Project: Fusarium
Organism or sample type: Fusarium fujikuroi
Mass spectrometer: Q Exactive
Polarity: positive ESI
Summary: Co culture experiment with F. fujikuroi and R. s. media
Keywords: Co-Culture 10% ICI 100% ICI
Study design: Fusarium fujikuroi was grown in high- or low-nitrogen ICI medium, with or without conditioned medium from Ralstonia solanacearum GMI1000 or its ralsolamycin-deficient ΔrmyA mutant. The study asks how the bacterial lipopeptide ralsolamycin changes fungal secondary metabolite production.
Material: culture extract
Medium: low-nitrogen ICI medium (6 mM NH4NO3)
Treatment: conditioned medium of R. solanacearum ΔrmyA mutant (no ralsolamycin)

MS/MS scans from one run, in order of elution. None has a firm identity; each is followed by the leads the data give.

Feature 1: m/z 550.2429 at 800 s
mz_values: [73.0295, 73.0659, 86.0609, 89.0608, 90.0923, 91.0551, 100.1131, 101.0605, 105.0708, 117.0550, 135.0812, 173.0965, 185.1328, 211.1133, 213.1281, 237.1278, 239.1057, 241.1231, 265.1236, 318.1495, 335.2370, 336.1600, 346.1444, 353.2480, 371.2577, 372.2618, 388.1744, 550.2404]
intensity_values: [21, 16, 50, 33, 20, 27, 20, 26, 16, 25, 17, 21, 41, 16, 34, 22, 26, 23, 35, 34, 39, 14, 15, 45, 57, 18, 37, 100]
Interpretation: Small ions: 135.0812 C9H11O+, 117.0550 C5H9O3+, 105.0708 C8H9+, 101.0605 C5H9O2+, 100.1131 C6H14N+, 91.0551 C7H7+, 90.0923 C4H12NO+, 86.0609 C4H8NO+. Possible markers: 91.0551 (benzyl or tropylium).

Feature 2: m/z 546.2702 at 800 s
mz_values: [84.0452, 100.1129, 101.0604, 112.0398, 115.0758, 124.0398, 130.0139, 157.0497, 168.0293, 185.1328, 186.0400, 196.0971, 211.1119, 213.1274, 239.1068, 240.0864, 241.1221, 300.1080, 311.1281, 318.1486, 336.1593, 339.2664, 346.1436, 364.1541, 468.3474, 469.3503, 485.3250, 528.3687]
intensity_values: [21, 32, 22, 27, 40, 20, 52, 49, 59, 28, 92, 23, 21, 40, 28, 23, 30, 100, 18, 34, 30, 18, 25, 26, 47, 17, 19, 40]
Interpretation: Ion formula probably C29H40NO9+. This scan alone may not settle the call.
Annotated peaks: 364.1541 C19H24O7+•; 346.1436 C19H22O6+•; 336.1593 C21H22NO3+; 318.1486 C18H22O5+•; 311.1281 C19H19O4+; 300.1080 C13H18NO7+; 239.1068 C16H15O2+; 213.1274 C15H17O+; 211.1119 C15H15O+; 196.0971 C10H14NO3+; 186.0400 C7H8NO5+; 185.1328 C14H17+; 168.0293 C7H6NO4+; 157.0497 C7H9O4+; 130.0139 C4H4NO4+; 124.0398 C6H6NO2+; 115.0758 C6H11O2+; 112.0398 C5H6NO2+; 101.0604 C5H9O2+; 100.1129 C6H14N+; 84.0452 C4H6NO+

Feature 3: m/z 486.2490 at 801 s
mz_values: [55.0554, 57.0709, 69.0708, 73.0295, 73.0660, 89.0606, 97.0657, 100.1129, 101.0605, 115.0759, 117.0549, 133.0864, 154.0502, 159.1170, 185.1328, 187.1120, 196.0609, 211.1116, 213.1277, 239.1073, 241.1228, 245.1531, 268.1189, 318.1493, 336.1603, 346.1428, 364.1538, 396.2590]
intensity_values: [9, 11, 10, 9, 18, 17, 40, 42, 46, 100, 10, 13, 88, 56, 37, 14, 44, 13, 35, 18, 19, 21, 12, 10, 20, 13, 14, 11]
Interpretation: C27H36NO7+; most likely C27H35NO7 as [M+H]+. No structure assigned.
Annotated peaks: 364.1538 C19H24O7+•; 346.1428 C19H22O6+•; 336.1603 C21H22NO3+ (C6H14O4 lost); 268.1189 C13H18NO5+; 241.1228 C16H17O2+; 239.1073 C16H15O2+; 213.1277 C15H17O+; 211.1116 C15H15O+; 196.0609 C9H10NO4+; 187.1120 C13H15O+; 185.1328 C14H17+; 159.1170 C12H15+; 154.0502 C7H8NO3+; 117.0549 C5H9O3+; 115.0759 C6H11O2+; 101.0605 C5H9O2+; 100.1129 C6H14N+; 97.0657 C6H9O+; 73.0660 C4H9O+; 73.0295 C3H5O2+; 69.0708 C5H9+; 57.0709 C4H9+; 55.0554 C4H7+

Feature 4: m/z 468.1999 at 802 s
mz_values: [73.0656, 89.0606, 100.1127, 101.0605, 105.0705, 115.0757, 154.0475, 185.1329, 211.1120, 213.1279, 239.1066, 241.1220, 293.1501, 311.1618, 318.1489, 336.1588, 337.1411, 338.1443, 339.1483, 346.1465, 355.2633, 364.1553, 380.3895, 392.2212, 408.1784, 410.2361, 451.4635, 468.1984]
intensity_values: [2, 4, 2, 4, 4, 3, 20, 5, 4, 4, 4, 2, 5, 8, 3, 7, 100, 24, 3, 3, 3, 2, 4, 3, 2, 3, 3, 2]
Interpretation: C24H31NNaO7+; most likely C24H31NO7 as [M+Na]+. No structure assigned.
Annotated peaks: 468.1984 C24H31NNaO7+ precursor; 337.1411 C19H22NaO4+ (C5H9NO3 lost); 336.1588 C19H23NNaO3+ (C5H8O4 lost); 311.1618 C18H24NaO3+ (C6H7NO4 lost); 211.1120 C15H15O+; 185.1329 C14H17+; 154.0475 C5H9NNaO3+; 105.0705 C8H9+

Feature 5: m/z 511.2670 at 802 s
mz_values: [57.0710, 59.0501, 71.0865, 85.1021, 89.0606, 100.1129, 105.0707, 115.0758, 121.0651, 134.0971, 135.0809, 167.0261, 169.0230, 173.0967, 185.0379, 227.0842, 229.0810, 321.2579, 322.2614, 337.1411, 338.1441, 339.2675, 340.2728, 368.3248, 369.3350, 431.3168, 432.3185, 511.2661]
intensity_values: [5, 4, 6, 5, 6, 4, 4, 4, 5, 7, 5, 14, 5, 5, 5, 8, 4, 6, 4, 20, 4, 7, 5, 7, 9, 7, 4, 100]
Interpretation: C28H40NaO7+; most likely C28H40O7 as [M+Na]+. No structure assigned. Another ion of the same compound would help confirm this.
Annotated peaks: 511.2661 C28H40NaO7+ precursor; 339.2675 C22H36NaO+ (C6H4O6 lost); 337.1411 C19H22NaO4+ (C9H18O3 lost); 321.2579 C24H33+ (C4H7NaO7 lost); 173.0967 C12H13O+; 135.0809 C9H11O+; 121.0651 C8H9O+; 115.0758 C6H11O2+; 105.0707 C8H9+; 85.1021 C6H13+; 71.0865 C5H11+; 59.0501 C3H7O+; 57.0710 C4H9+

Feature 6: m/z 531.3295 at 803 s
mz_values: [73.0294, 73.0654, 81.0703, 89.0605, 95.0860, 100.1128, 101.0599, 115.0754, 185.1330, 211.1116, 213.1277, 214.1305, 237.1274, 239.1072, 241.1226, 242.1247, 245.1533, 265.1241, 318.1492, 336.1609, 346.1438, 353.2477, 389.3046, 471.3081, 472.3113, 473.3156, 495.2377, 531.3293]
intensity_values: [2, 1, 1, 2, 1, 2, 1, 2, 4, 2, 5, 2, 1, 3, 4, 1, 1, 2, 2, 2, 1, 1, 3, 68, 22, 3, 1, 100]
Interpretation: C29H48NaO7+; most likely C29H48O7 as [M+Na]+. No structure assigned.
Annotated peaks: 531.3293 C29H48NaO7+ precursor; 471.3081 C27H44NaO5+ (C2H4O2 lost); 241.1226 C16H17O2+; 213.1277 C15H17O+; 185.1330 C14H17+

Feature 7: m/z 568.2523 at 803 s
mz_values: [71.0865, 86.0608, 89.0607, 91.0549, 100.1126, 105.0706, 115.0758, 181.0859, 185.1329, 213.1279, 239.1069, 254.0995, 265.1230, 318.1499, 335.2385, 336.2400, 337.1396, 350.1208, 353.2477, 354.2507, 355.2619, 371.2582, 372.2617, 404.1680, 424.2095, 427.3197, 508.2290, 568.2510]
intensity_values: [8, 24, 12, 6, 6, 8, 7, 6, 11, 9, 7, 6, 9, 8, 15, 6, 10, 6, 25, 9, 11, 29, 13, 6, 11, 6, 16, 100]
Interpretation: Small ions: 115.0758 C6H11O2+, 105.0706 C8H9+, 100.1126 C6H14N+, 91.0549 C7H7+, 89.0607 C4H9O2+, 86.0608 C4H8NO+, 71.0865 C5H11+. Possible markers: 91.0549 (benzyl or tropylium), 89.0607 (polyethylene glycol unit).

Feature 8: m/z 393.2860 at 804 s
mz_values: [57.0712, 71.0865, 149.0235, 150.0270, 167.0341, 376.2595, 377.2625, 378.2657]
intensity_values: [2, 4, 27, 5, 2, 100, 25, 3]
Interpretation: Ion formula probably C21H37N4O3+.
Possible structures for C21H33N3O3 [M+NH4]+ (probability): 0.25 CC(C)(C)C(=O)Nc1cc(NC(=O)C(C)(C)C)cc(NC(=O)C(C)(C)C)c1; 0.75 other
Annotated peaks: 376.2595 C21H34N3O3+ (NH3 lost); 149.0235 C8H5O3+; 71.0865 C5H11+

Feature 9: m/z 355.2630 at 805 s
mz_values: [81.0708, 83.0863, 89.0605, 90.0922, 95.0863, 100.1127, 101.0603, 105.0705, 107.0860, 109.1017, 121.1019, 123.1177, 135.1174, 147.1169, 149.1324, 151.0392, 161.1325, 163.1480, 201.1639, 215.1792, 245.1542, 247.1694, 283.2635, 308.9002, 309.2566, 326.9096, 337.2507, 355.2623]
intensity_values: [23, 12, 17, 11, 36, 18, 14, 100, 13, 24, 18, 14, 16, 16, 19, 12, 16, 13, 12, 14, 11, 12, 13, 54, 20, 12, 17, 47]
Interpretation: C24H35O2+; most likely C24H38O4 as [M+H-2H2O]+. No structure assigned.
Annotated peaks: 355.2623 C24H35O2+ precursor; 247.1694 C16H23O2+ (C8H12 lost); 245.1542 C16H21O2+ (C8H14 lost); 201.1639 C15H21+ (C9H14O2 lost); 163.1480 C12H19+ (C12H16O2 lost); 161.1325 C12H17+ (C12H18O2 lost); 149.1324 C11H17+; 147.1169 C11H15+; 135.1174 C10H15+; 123.1177 C9H15+; 121.1019 C9H13+; 109.1017 C8H13+; 107.0860 C8H11+; 105.0705 C8H9+; 101.0603 C5H9O2+; 95.0863 C7H11+; 83.0863 C6H11+; 81.0708 C6H9+

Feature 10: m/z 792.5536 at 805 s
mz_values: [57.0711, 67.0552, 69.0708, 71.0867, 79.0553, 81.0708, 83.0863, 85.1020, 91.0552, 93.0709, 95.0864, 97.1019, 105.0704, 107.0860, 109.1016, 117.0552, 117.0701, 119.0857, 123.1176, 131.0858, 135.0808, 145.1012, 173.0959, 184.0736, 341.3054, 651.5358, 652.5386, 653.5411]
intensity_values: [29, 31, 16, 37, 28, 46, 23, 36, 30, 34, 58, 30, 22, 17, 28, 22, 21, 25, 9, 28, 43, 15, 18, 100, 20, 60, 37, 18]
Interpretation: Ion formula probably C45H79NO8P+. Class: Glycerophospholipids.
Annotated peaks: 341.3054 C21H41O3+; 184.0736 C5H15NO4P+; 173.0959 C12H13O+; 145.1012 C11H13+; 135.0808 C9H11O+; 131.0858 C10H11+; 123.1176 C9H15+; 119.0857 C9H11+; 117.0701 C9H9+; 117.0552 C5H9O3+; 109.1016 C8H13+; 107.0860 C8H11+; 105.0704 C8H9+; 97.1019 C7H13+; 95.0864 C7H11+; 93.0709 C7H9+; 91.0552 C7H7+; 85.1020 C6H13+; 83.0863 C6H11+; 81.0708 C6H9+; 79.0553 C6H7+; 71.0867 C5H11+; 69.0708 C5H9+; 67.0552 C5H7+; 57.0711 C4H9+

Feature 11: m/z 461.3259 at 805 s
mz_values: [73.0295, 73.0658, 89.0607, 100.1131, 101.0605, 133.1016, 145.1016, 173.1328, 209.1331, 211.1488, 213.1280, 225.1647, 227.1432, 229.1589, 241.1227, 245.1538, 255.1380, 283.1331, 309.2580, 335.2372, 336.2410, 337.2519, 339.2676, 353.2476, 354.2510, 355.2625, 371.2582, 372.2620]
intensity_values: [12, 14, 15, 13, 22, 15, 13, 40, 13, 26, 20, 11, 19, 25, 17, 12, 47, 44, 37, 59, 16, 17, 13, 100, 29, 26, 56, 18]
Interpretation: Ion formula probably C28H45O5+.

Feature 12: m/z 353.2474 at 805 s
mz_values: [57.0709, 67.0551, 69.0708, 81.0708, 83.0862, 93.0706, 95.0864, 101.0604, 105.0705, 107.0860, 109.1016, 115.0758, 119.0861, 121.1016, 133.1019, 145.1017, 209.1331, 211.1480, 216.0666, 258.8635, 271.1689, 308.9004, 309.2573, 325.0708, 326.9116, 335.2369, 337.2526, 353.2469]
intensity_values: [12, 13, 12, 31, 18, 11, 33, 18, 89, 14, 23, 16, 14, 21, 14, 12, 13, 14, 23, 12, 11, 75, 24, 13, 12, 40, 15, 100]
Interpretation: Ion formula probably C24H33O2+.
Annotated peaks: 353.2469 C24H33O2+ precursor; 335.2369 C24H31O+ (H2O lost); 211.1480 C16H19+ (C8H14O2 lost); 209.1331 C16H17+ (C8H16O2 lost); 145.1017 C11H13+; 133.1019 C10H13+; 121.1016 C9H13+; 119.0861 C9H11+; 115.0758 C6H11O2+; 109.1016 C8H13+; 107.0860 C8H11+; 105.0705 C8H9+; 101.0604 C5H9O2+; 95.0864 C7H11+; 93.0706 C7H9+; 83.0862 C6H11+; 81.0708 C6H9+; 69.0708 C5H9+; 67.0551 C5H7+; 57.0709 C4H9+

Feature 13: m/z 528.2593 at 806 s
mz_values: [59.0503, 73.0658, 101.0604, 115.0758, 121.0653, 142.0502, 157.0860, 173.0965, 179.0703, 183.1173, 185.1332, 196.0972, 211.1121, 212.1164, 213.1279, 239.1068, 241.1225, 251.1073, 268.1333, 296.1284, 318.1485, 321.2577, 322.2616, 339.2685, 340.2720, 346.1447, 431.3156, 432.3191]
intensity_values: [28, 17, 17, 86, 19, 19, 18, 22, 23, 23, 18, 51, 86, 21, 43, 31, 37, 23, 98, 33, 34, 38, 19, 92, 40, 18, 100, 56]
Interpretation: Ion formula probably C29H38NO8+. Another ion of the same compound would help confirm this.
Annotated peaks: 339.2685 C24H35O+ (C5H3NO7 lost); 321.2577 C24H33+; 318.1485 C18H22O5+•; 296.1284 C18H18NO3+; 268.1333 C17H18NO2+; 251.1073 C17H15O2+; 241.1225 C16H17O2+; 239.1068 C16H15O2+; 213.1279 C15H17O+; 211.1121 C15H15O+; 196.0972 C10H14NO3+; 185.1332 C14H17+; 183.1173 C14H15+; 179.0703 C10H11O3+; 173.0965 C12H13O+; 157.0860 C8H13O3+; 142.0502 C6H8NO3+; 121.0653 C8H9O+; 115.0758 C6H11O2+; 101.0604 C5H9O2+; 73.0658 C4H9O+; 59.0503 C3H7O+

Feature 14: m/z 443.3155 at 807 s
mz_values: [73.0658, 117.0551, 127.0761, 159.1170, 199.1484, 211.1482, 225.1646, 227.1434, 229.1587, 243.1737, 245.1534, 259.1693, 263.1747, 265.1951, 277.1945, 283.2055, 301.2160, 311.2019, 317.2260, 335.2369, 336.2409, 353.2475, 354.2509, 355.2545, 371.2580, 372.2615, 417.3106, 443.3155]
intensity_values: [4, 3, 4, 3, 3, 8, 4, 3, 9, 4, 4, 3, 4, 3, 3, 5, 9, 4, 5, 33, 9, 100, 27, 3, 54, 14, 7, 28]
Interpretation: Ion formula probably C28H43O4+.
Annotated peaks: 443.3155 C28H43O4+ precursor; 371.2580 C24H35O3+ (C4H8O lost); 353.2475 C24H33O2+ (C4H10O2 lost); 311.2019 C21H27O2+ (C7H16O2 lost); 283.2055 C20H27O+ (C8H16O3 lost); 229.1587 C16H21O+; 211.1482 C16H19+; 127.0761 C7H11O2+

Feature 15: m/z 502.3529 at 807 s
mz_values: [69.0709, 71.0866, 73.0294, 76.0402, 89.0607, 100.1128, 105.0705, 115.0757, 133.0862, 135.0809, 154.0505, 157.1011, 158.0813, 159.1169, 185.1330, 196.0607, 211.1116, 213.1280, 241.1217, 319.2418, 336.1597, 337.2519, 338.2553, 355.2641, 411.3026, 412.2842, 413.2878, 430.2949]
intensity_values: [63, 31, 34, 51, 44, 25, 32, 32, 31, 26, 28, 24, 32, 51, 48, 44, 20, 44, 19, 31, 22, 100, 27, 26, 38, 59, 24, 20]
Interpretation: Ion formula probably C30H48NO5+.
Annotated peaks: 430.2949 C26H40NO4+ (C4H8O lost); 355.2641 C24H35O2+ (C6H13NO3 lost); 213.1280 C15H17O+; 211.1116 C15H15O+; 196.0607 C9H10NO4+; 185.1330 C14H17+; 159.1169 C12H15+; 158.0813 C7H12NO3+; 157.1011 C12H13+; 154.0505 C7H8NO3+; 135.0809 C9H11O+; 115.0757 C6H11O2+; 105.0705 C8H9+; 100.1128 C6H14N+; 76.0402 C2H6NO2+; 73.0294 C3H5O2+; 71.0866 C5H11+; 69.0709 C5H9+

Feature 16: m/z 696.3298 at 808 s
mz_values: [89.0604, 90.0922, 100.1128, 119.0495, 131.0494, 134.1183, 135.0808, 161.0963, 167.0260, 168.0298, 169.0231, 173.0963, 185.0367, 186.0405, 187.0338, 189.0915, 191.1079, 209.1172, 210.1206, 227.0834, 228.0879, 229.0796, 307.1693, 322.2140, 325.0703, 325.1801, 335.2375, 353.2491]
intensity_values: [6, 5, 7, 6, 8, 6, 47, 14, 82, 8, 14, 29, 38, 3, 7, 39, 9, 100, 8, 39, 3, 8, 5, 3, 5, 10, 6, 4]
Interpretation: C39H51ClNO8+; most likely C39H47ClO8 as [M+NH4]+. No structure assigned.
Possible structures for C39H47ClO8 [M+NH4]+ (probability): 0.21 CC(C)(c1ccc(OCC(O)CO)cc1)c1ccc(OCC(O)COc2ccc(C(C)(C)c3ccc(OCC(O)CCl)cc3)cc2)cc1 (in silico); 0.79 other
Annotated peaks: 335.2375 C24H31O+; 325.0703 C12H18ClO8+; 229.0796 C15H14Cl+; 227.0834 C12H16ClO2+; 209.1172 C12H17O3+; 191.1079 C12H15O2+; 189.0915 C12H13O2+; 185.0367 C9H10ClO2+; 173.0963 C12H13O+; 167.0260 C9H8ClO+; 161.0963 C11H13O+; 135.0808 C9H11O+; 131.0494 C9H7O+; 119.0495 C8H7O+

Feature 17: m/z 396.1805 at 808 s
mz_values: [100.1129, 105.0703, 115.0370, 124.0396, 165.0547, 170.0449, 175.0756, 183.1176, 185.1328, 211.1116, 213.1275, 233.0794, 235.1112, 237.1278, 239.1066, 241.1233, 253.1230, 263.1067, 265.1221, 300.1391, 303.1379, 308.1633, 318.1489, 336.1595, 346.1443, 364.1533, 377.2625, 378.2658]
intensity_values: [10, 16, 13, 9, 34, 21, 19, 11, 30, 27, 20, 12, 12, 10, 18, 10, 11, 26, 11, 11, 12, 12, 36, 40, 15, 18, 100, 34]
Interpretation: Ion formula probably C23H26NO5+.
Annotated peaks: 346.1443 C22H20NO3+ (CH6O2 lost); 336.1595 C21H22NO3+ (C2H4O2 lost); 318.1489 C21H20NO2+ (C2H6O3 lost); 303.1379 C21H19O2+ (C2H7NO3 lost); 300.1391 C21H18NO+ (C2H8O4 lost); 263.1067 C18H15O2+ (C5H11NO3 lost); 253.1230 C17H17O2+ (C6H9NO3 lost); 241.1233 C16H17O2+ (C7H9NO3 lost); 239.1066 C16H15O2+ (C7H11NO3 lost); 237.1278 C17H17O+ (C6H9NO4 lost); 213.1275 C15H17O+ (C8H9NO4 lost); 211.1116 C15H15O+ (C8H11NO4 lost); 185.1328 C14H17+; 183.1176 C14H15+; 175.0756 C11H11O2+; 170.0449 C7H8NO4+; 165.0547 C9H9O3+; 124.0396 C6H6NO2+; 105.0703 C8H9+; 100.1129 C6H14N+

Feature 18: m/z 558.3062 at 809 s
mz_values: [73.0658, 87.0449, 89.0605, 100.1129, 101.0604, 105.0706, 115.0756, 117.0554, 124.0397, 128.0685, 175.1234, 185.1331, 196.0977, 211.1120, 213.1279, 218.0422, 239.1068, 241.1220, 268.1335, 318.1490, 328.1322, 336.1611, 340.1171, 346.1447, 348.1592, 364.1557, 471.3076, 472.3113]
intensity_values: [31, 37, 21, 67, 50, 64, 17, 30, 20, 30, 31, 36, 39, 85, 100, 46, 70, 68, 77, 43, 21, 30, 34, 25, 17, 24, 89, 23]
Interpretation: Ion formula probably C31H44NO8+.
Annotated peaks: 348.1592 C19H24O6+•; 340.1171 C16H20O8+•; 336.1611 C21H22NO3+; 328.1322 C19H20O5+•; 268.1335 C17H18NO2+; 239.1068 C16H15O2+; 218.0422 C8H10O7+•; 213.1279 C15H17O+; 211.1120 C15H15O+; 196.0977 C10H14NO3+; 185.1331 C14H17+; 124.0397 C6H6NO2+; 117.0554 C5H9O3+; 115.0756 C6H11O2+; 105.0706 C8H9+; 101.0604 C5H9O2+; 100.1129 C6H14N+; 87.0449 C4H7O2+; 73.0658 C4H9O+

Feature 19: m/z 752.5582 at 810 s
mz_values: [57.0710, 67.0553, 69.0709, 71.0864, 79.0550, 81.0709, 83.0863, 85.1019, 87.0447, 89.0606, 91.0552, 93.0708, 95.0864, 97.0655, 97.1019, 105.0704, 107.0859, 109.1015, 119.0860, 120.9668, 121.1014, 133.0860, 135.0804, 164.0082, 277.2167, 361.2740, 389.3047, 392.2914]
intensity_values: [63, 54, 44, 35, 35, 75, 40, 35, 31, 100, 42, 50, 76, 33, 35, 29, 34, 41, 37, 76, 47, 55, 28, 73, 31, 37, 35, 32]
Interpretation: Likely the lipid PE O-36:2 (C41H80NO7P, [M+Na]+). Another ion of the same compound would help confirm this.
Annotated peaks: 277.2167 C18H29O2+; 164.0082 C2H8NNaO4P+; 135.0804 C9H11O+; 121.1014 C9H13+; 119.0860 C9H11+; 109.1015 C8H13+; 107.0859 C8H11+; 105.0704 C8H9+; 97.1019 C7H13+; 97.0655 C6H9O+; 95.0864 C7H11+; 93.0708 C7H9+; 91.0552 C7H7+; 87.0447 C4H7O2+; 85.1019 C6H13+; 83.0863 C6H11+; 81.0709 C6H9+; 79.0550 C6H7+; 71.0864 C5H11+; 69.0709 C5H9+; 67.0553 C5H7+; 57.0710 C4H9+
